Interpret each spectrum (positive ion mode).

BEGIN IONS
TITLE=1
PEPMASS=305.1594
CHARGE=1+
83.050 98 C5H7O+
89.060 61 C4H9O2+
101.060 39
111.044 209 C6H7O2+ loss of C8H18O5
113.060 32
127.075 67 C7H11O2+ loss of C7H14O5
129.055 47 C6H9O3+ loss of C8H16O4
155.070 999
156.074 106
173.081 402
174.084 46
217.107 175 C10H17O5+ loss of C4H8O2
261.133 54 C12H21O6+ loss of C2H4O
305.159 140 precursor
END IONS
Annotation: Likely formula C14H24O7 ([M+H]+, ion C14H25O7+). Estimated probability 0.87. Retention 179 s.
Ranked candidates: 0.37 1,4,7,10,13-pentaoxacyclononadecane-14,19-dione, O=C1CCCCC(=O)OCCOCCOCCOCCO1 as [M+H]+; 0.08 bis[2-(2-hydroxyethoxy)ethyl] hexanedioate, O=C(CCCCC(=O)OCCOCCO)OCCOCCO as [M+H-H2O]+; 0.55 something else

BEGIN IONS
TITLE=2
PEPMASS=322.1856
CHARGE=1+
83.050 48 C5H7O+
89.060 68 C4H9O2+
101.060 38
111.044 173 C6H7O2+
129.055 40
155.070 999
156.074 97
173.081 636
174.084 67
217.107 350 C10H17O5+ loss of C4H11NO2
218.110 47
261.133 99 C12H21O6+ loss of C2H7NO
305.159 921 C14H25O7+ loss of NH3
306.162 179
END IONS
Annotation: Tentatively 1,4,7,10,13-pentaoxacyclononadecane-14,19-dione, O=C1CCCCC(=O)OCCOCCOCCOCCO1 (C14H24O7, [M+NH4]+). Estimated probability 0.52. Retention 179 s.
Ranked candidates for C14H24O7 [M+NH4]+: 0.52 1,4,7,10,13-pentaoxacyclononadecane-14,19-dione, O=C1CCCCC(=O)OCCOCCOCCOCCO1; 0.48 something else

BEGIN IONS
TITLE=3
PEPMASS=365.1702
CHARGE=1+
111.044 230 C6H7O2+
149.071 192 C8H9N2O+
155.070 999
173.081 108
175.050 228 C9H7N2O2+ loss of C9H18O4
193.097 245 C10H13N2O2+ loss of C8H12O4
213.102 414 C13H13N2O+ loss of C5H12O5
215.118 185 C13H15N2O+ loss of C5H10O5
231.113 173 C13H15N2O2+ loss of C5H10O4
241.097 180
259.107 763 C14H15N2O3+ loss of C4H10O3
260.111 141
303.133 112 C16H19N2O4+ loss of C2H6O2
365.170 443 precursor
END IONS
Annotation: Likely formula C18H24N2O6 ([M+H]+, ion C18H25N2O6+). Estimated probability 0.89. Retention 180 s.

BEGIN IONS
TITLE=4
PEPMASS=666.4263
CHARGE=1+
87.045 147 C4H7O2+
89.060 940 C4H9O2+
90.064 49
103.076 999 C5H11O2+ from *CCOCCOC
104.079 58
117.091 64 C6H13O2+
131.070 49 C6H11O3+
133.086 624
134.089 43
147.101 345 C7H15O3+ from *CCOCCOCCOC
177.112 190 C8H17O4+
649.400 33
END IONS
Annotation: [M+NH4]+ of C29H60O15, probably COCCOCCOCCOCCOCCOCCOCCOCCOCCOCCOCCOCCOCCOCCO. Estimated probability 0.72. Retention 180 s.
Ranked candidates for C29H60O15 [M+NH4]+: 0.72 COCCOCCOCCOCCOCCOCCOCCOCCOCCOCCOCCOCCOCCOCCO; 0.28 something else

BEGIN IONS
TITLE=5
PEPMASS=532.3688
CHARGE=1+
87.045 40 C4H7O2+
88.076 58
89.060 240 C4H9O2+
102.092 71
103.076 999 C5H11O2+
104.079 56
123.092 112
133.086 174
147.102 422 C7H15O3+
149.073 42
177.112 57 C8H17O4+
193.100 52 C15H13+
532.368 598 precursor
END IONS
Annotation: Best ion formula, uncertain: C24H54NO11+. Estimated probability 0.54. Retention 181 s.
Ranked candidates for C24H50O11 [M+NH4]+: 0.38 COCCOCCOCCOCCOCCOCCOCCOCCOCCOCCOC(C)C; 0.62 something else

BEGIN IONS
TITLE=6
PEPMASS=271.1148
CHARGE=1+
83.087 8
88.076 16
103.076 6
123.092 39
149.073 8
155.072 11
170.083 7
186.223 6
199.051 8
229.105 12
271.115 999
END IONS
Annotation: Composition C11H20NaO6+; not identified further. Another ion of the same compound would help confirm this. Retention 182 s.

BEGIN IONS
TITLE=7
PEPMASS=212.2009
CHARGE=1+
81.070 17
83.086 153 C6H11+ loss of C7H15NO
85.065 203 C5H9O+ loss of C8H17N
88.076 22
99.081 20
100.112 272 C6H14N+ loss of C7H12O
101.116 20
112.112 533 C7H14N+ loss of C6H12O
113.060 241
113.116 51
114.063 18
130.123 564 C7H16NO+ loss of C6H10
131.126 55
212.201 999 precursor
END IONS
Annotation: Likely formula C13H25NO ([M+H]+, ion C13H26NO+). Estimated probability 0.73. Retention 182 s.

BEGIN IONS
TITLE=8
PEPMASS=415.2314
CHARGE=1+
83.086 92 C6H11+
89.060 93
103.076 137 C5H11O2+
106.065 41 C7H8N+
123.092 999 C7H11N2+
124.095 81
133.086 61
147.102 53 C7H15O3+
149.071 354 C8H9N2O+
167.081 576 C8H11N2O2+
168.085 51
315.145 741 C16H19N4O3+ loss of C6H12O
316.148 169
397.223 59 C22H29N4O3+ loss of H2O
END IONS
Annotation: Best ion formula, uncertain: C22H31N4O4+. Estimated probability 0.78. Retention 182 s.

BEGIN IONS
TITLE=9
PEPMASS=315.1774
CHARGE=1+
123.092 6
273.103 5
273.131 112 C11H22NaO6+ loss of C3H6
274.134 17
315.178 999 precursor
END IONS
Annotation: Best ion formula, uncertain: C14H28NaO6+. Estimated probability 0.54. Retention 182 s.

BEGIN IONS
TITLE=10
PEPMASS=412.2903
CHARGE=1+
86.097 107
87.045 181 C4H7O2+
89.060 999 C4H9O2+
90.063 52
103.076 106 C5H11O2+
117.091 95 C6H13O2+
131.070 78 C6H11O3+
133.086 843
134.089 64
175.097 55 C8H15O4+
177.112 199 C8H17O4+
221.138 59 C10H21O5+ loss of C9H21NO3
327.201 62 C14H31O8+ loss of C5H11N
412.290 144 precursor
END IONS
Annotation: Best ion formula, uncertain: C19H42NO8+. Estimated probability 0.76. Retention 183 s.

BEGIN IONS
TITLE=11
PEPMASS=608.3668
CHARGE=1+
77.006 35
89.060 54 C4H9O2+
95.016 149 C2H7O2S+
103.076 999 C5H11O2+
104.079 58
117.091 43 C6H13O2+
121.032 52 C4H9O2S+
133.086 36
135.047 37
147.047 399 C6H11O2S+
147.101 318 C7H15O3+
165.058 58 C6H13O3S+
191.073 216 C8H15O3S+
235.099 89
END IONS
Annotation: Best ion formula, uncertain: C26H58NO12S+. Estimated probability 0.85. Retention 183 s.

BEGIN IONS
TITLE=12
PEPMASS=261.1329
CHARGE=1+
83.050 128 C5H7O+ loss of C7H14O5
89.060 57 C4H9O2+ loss of C8H12O4
101.060 92 C5H9O2+ loss of C7H12O4
111.044 305 C6H7O2+ loss of C6H14O4
114.055 422
127.075 66 C7H11O2+ loss of C5H10O4
129.055 134 C6H9O3+ loss of C6H12O3
129.091 67 C7H13O2+ loss of C5H8O4
155.070 999
156.073 97
157.086 93 C8H13O3+ loss of C4H8O3
173.081 365
217.107 106 C10H17O5+ loss of C2H4O
261.133 340 precursor
END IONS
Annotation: Best ion formula, uncertain: C12H21O6+. Estimated probability 0.59. Retention 184 s.

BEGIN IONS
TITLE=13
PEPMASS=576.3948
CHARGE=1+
89.060 163 C4H9O2+
101.060 31
103.076 999 C5H11O2+
104.079 50
117.091 31
133.086 136
147.101 443 C7H15O3+
177.112 42 C8H17O4+
193.097 57
576.395 611 precursor
END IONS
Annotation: Likely formula C26H54O12 ([M+NH4]+, ion C26H58NO12+). Class: Organooxygen compounds. Estimated probability 0.76. Retention 184 s.
Ranked candidates for C26H54O12 [M+NH4]+: 0.47 COCCOCCOCCOCCOCCOCCOCCOCCOCCOCCOCCOC(C)C; 0.10 CCCOCCOCCOCCOCCOCCOCCOCCOCCOCCOCCOCCOC; 0.03 CCOCCOCCOCCOCCOCCOCCOCCOCCOCCOCCOCCOCC; 0.40 something else

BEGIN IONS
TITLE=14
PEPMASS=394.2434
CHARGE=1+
89.061 18 C4H9O2+
111.045 41 C6H7O2+
155.070 345
173.081 239
217.107 179 C10H17O5+ loss of C8H19NO3
261.133 156 C12H21O6+ loss of C6H15NO2
305.164 20
349.185 430 C16H29O8+ loss of C2H7N
350.189 62
394.243 999 precursor
END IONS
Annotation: Best ion formula, uncertain: C18H36NO8+. A better scan would help confirm this. Estimated probability 0.79. Retention 185 s.

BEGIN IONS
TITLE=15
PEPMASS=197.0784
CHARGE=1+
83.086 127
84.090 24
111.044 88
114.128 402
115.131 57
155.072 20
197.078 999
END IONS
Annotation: Composition C8H14NaO4+; not identified further. Another ion of the same compound would help confirm this. Retention 185 s.

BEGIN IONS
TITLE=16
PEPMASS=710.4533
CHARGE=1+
87.045 187 C4H7O2+
89.060 989 C4H9O2+
90.063 37
103.076 999 C5H11O2+
104.079 49
117.091 52 C6H13O2+
129.102 37
131.070 52 C6H11O3+
133.086 626
134.089 46
147.102 339 C7H15O3+
175.097 32
177.112 150 C8H17O4+
END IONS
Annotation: Tentatively COCCOCCOCCOCCOCCOCCOCCOCCOCCOCCOCCOCCOCCOCCOCCO (C31H64O16, [M+NH4]+). Class: Organooxygen compounds. Estimated probability 0.62. Retention 185 s.
Ranked candidates for C31H64O16 [M+NH4]+: 0.62 COCCOCCOCCOCCOCCOCCOCCOCCOCCOCCOCCOCCOCCOCCOCCO; 0.38 something else

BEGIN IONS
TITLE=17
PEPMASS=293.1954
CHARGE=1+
85.065 192 C5H9O+
87.045 407 C4H7O2+
89.060 234 C4H9O2+
103.076 999 C5H11O2+ loss of C9H18O4
104.079 69
111.044 61 C6H7O2+ loss of C8H22O4
129.091 128 C7H13O2+ loss of C7H16O4
133.086 97
147.101 125 C7H15O3+ loss of C7H14O3
155.070 89
187.096 140
END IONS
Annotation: Likely formula C14H28O6 ([M+H]+, ion C14H29O6+). Estimated probability 0.83. Retention 185 s.
Ranked candidates for C14H28O6 [M+H]+: 0.47 C=CCOCCOCCOCCOCCOCCOC; 0.03 2,12-dimethyl-1,4,7,10,13,16-hexaoxacyclooctadecane, CC1COCCOCCOCC(C)OCCOCCO1; 0.50 something else

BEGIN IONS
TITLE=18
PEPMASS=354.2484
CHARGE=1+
85.065 154 C5H9O+
87.045 318 C4H7O2+
89.060 190 C4H9O2+
103.076 999 C5H11O2+
104.079 64
117.091 37
129.091 227 C7H13O2+
133.086 118
147.101 308 C7H15O3+
173.117 97 C9H17O3+ loss of C7H19NO4
354.248 98 precursor
END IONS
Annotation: Likely formula C16H32O7 ([M+NH4]+, ion C16H36NO7+). Estimated probability 0.88. Retention 186 s.

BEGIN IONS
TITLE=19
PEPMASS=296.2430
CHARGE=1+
87.045 49 C4H7O2+
89.060 640 C4H9O2+
103.076 999 C5H11O2+ loss of C9H23NO3
104.080 52
133.086 375
147.101 194 C7H15O3+ loss of C7H19NO2
149.071 116
177.114 51
253.059 49
END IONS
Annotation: Best ion formula, uncertain: C14H34NO5+. Estimated probability 0.62. Retention 186 s.
Ranked candidates for C14H30O5 [M+NH4]+: 0.18 1-[2-[2-[2-(2-methoxyethoxy)ethoxy]ethoxy]ethoxy]pentane, CCCCCOCCOCCOCCOCCOC; 0.09 CCC(C)COCCOCCOCCOCCOC; 0.03 COCCOCCOCCOCCOCCC(C)C; 0.70 something else

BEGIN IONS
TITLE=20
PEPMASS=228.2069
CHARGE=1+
86.098 432 C5H12N+ loss of C7H14N2O
89.061 398
100.077 379 C5H10NO+ loss of C7H16N2
110.072 168 C5H8N3+ loss of C7H18O
111.045 181
119.003 174
121.102 152 C9H13+ loss of C3H13N3O
124.056 162
138.054 417
139.113 162 C9H15O+ loss of C3H11N3
156.138 999 C9H18NO+ loss of C3H8N2
163.030 564
163.942 176
183.149 803 C10H19N2O+ loss of C2H7N
END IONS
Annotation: Best ion formula, uncertain: C12H26N3O+. A better scan would help confirm this. Estimated probability 0.84. Retention 187 s.

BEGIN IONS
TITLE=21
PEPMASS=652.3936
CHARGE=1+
87.045 43 C4H7O2+
89.060 68 C4H9O2+
95.016 170 C2H7O2S+
103.076 999 C5H11O2+
104.079 60
117.091 57 C6H13O2+
121.032 48 C4H9O2S+
133.086 44
147.047 413 C6H11O2S+
147.101 304 C7H15O3+
148.051 36
165.058 64 C6H13O3S+
191.073 203 C8H15O3S+
235.099 89
END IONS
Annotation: Best ion formula, uncertain: C28H62NO13S+. Estimated probability 0.53. Retention 187 s.

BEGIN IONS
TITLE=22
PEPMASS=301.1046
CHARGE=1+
84.961 154
102.093 300
110.073 140
111.045 256 C6H7O2+ loss of C6H15KO4
123.118 144 C9H15+ loss of C3H7KO6
126.093 321
155.070 650
159.069 257
163.030 372
172.077 150
173.081 978
181.064 260 C8H14KO2+ loss of C4H8O4
194.070 999
273.069 269
END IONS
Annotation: Likely formula C12H22O6 ([M+K]+, ion C12H22KO6+). Another ion of the same compound would help confirm this. Estimated probability 0.90. Retention 187 s.

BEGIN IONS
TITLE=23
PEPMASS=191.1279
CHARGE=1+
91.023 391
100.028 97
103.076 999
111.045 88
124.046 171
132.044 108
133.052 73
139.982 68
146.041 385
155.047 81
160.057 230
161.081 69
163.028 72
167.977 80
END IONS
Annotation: Likely formula C9H18O4 ([M+H]+, ion C9H19O4+). Some main peaks are unassigned, so the spectrum may be mixed. Retention 188 s.

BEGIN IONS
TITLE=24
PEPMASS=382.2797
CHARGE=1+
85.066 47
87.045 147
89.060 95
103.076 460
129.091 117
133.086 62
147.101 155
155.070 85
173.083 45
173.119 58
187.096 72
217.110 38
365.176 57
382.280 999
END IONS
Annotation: Low-mass fragments fit 89.060 C4H9O2+, 87.045 C4H7O2+. Commonly read as 89.060 (polyethylene glycol unit), though other structures fit. Tentative formulas, best first: C18H40NO7+, score 0.49. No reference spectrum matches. Retention 188 s.

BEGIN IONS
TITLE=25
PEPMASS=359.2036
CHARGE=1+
317.157 118 C13H26NaO7+ loss of C3H6
318.160 22
359.204 999 precursor
END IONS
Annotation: Likely formula C16H32O7 ([M+Na]+, ion C16H32NaO7+). A better scan would help confirm this. Estimated probability 0.75. Retention 188 s.
Ranked candidates for C16H32O7 [M+Na]+: 0.20 C=CCOCCOCCOCCOCCOCCOCCOC; 0.80 something else

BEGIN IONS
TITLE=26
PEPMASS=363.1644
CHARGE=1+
83.050 48 C5H7O+
101.060 69 C5H9O2+
111.044 231 C6H7O2+
129.055 88 C6H9O3+
155.070 507
156.074 35
173.081 999
174.084 106
199.096 34
217.107 519 C10H17O5+ loss of C6H10O4
218.110 71
259.107 43
END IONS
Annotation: Tentatively O=C(O)CCCCC(=O)OCCOCCOC(=O)CCCCC(=O)O (C16H26O9, [M+H]+). Class: Carboxylic acids and derivatives. Estimated probability 0.57. Retention 189 s.
Ranked candidates for C16H26O9 [M+H]+: 0.57 O=C(O)CCCCC(=O)OCCOCCOC(=O)CCCCC(=O)O; 0.43 something else

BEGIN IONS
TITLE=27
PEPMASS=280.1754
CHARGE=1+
89.060 135 C4H9O2+ loss of C8H17NO4
101.060 210 C5H9O2+ loss of C7H17NO4
103.076 140 C5H11O2+ loss of C7H15NO4
111.044 879 C6H7O2+ loss of C6H19NO4
129.055 325 C6H9O3+ loss of C6H17NO3
129.091 366 C7H13O2+ loss of C5H13NO4
155.070 234
157.086 999
173.081 265
175.096 327 C8H15O4+ loss of C4H11NO2
201.112 235 C10H17O4+ loss of C2H9NO2
217.107 691 C10H17O5+ loss of C2H9NO
219.076 393
237.087 144
END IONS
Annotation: Likely formula C12H22O6 ([M+NH4]+, ion C12H26NO6+). Estimated probability 0.99. Retention 189 s.
Ranked candidates for C12H22O6 [M+NH4]+: 0.18 CCOC(=O)CCCCC(=O)OCCOCCO (in silico); 0.82 something else

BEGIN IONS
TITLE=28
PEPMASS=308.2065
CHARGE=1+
85.066 135 C5H9O+
87.045 281 C4H7O2+
89.060 222 C4H9O2+
95.016 114
103.076 999 C5H11O2+
111.044 144 C6H7O2+ loss of C8H23NO4
129.091 238 C7H13O2+ loss of C7H17NO4
133.086 165
147.047 84
147.101 365 C7H15O3+ loss of C7H15NO3
155.070 233
201.059 106
217.107 143
273.064 122
END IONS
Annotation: Likely formula C14H26O6 ([M+NH4]+, ion C14H30NO6+). Estimated probability 0.81. Retention 190 s.
Ranked candidates for C14H26O6 [M+NH4]+: 0.10 bis(2-ethoxyethyl) hexanedioate, CCOCCOC(=O)CCCCC(=O)OCCOCC; 0.07 1-O-butyl 6-O-[2-(2-hydroxyethoxy)ethyl] hexanedioate, CCCCOC(=O)CCCCC(=O)OCCOCCO; 0.04 6-[2-(2-butoxyethoxy)ethoxy]-6-oxohexanoic acid, CCCCOCCOCCOC(=O)CCCCC(=O)O; 0.79 something else

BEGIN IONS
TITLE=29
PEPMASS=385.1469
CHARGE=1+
87.045 23 C4H7O2+
89.060 86 C4H9O2+
103.076 100 C5H11O2+
104.080 9
129.091 11 C7H13O2+
133.086 49
147.101 30 C7H15O3+
152.073 8
177.112 13 C8H17O4+
213.073 14 C8H14NaO5+ loss of C8H12O4
239.089 7 C10H16NaO5+ loss of C6H10O4
257.102 25
259.076 25
385.146 999 precursor
END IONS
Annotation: Likely formula C16H26O9 ([M+Na]+, ion C16H26NaO9+). Another ion of the same compound would help confirm this. Estimated probability 0.71. Retention 190 s.

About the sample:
Organism or sample type: Homo sapiens
Instrument: Q Exactive
Preparation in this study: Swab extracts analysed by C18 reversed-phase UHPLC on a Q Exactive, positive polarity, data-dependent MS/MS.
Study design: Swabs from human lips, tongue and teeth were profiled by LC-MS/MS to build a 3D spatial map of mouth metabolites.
Method: C18 RP-UHPLC, Q Exactive, positive mode
Material: mouth swab
Dataset: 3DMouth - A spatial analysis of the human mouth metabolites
